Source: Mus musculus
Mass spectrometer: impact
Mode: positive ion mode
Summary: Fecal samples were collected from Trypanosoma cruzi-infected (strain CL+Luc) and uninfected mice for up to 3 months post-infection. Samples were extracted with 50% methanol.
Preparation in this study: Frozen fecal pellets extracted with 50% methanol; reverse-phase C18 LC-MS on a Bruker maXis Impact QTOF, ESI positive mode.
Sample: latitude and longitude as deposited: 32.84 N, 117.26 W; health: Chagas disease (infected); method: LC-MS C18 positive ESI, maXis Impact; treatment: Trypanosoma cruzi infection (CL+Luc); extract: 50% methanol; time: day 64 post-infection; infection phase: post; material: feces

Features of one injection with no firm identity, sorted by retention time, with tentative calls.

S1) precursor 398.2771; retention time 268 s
103.0822 (I=0.056)
131.0767 (I=0.215)
331.2127 (I=1.000) = C17H31O6+ (loss of CH9NO2)
396.2454 (I=0.045)
Call: Ion C18H40NO8+, likely [M+NH4]+ of C18H36O8; structure open. Another ion of the same compound would help confirm this.

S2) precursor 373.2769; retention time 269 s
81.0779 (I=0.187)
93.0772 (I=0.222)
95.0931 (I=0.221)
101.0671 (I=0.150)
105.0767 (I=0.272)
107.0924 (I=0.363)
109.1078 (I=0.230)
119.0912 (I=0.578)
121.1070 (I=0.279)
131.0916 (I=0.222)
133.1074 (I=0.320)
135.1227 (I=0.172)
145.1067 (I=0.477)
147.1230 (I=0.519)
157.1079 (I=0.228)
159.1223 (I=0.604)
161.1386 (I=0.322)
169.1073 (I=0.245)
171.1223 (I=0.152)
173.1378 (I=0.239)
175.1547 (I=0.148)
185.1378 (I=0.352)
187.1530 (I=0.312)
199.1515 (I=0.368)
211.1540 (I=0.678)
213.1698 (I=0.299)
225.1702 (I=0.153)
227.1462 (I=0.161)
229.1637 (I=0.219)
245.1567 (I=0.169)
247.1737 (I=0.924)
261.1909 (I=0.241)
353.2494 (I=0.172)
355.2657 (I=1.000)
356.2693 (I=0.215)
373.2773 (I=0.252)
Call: Composition C24H37O3+; not identified further. Some main peaks are unassigned, so the spectrum may be mixed.

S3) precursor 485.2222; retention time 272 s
110.0782 (I=0.207)
119.0922 (I=0.107)
133.1077 (I=0.101)
145.1077 (I=0.178)
155.0912 (I=0.093) = C9H15S+
156.0834 (I=0.263)
157.1070 (I=0.139) = C9H17S+
159.1218 (I=0.102) = C9H19S+
171.1217 (I=0.089) = C10H19S+
173.1000 (I=0.151) = C9H17OS+
175.1139 (I=0.104) = C12H15O+
180.1102 (I=0.101)
183.1225 (I=0.172) = C11H19S+
185.1362 (I=0.104) = C11H21S+
197.1361 (I=0.153) = C12H21S+
199.1529 (I=0.182) = C12H23S+
209.1371 (I=0.656) = C13H21S+
210.1402 (I=0.170)
211.1497 (I=0.092) = C16H19+
227.1474 (I=0.323) = C13H23OS+
228.1538 (I=0.131)
241.1629 (I=0.113) = C14H25OS+
245.1593 (I=0.120) = C13H25O2S+
250.1719 (I=0.095)
293.1939 (I=0.110)
311.2043 (I=0.384)
312.2053 (I=0.117)
333.2232 (I=0.349)
334.2284 (I=0.104)
351.1832 (I=0.125)
351.2351 (I=0.564) = C21H35O2S+
352.2379 (I=0.155)
369.1992 (I=0.159) = C16H33O7S+
369.2455 (I=1.000) = C21H37O3S+
370.2472 (I=0.297)
387.2543 (I=0.141) = C24H35O4+ (loss of H2O4S)
Call: Ion C24H37O8S+, likely [M+H]+ of C24H36O8S; structure open.
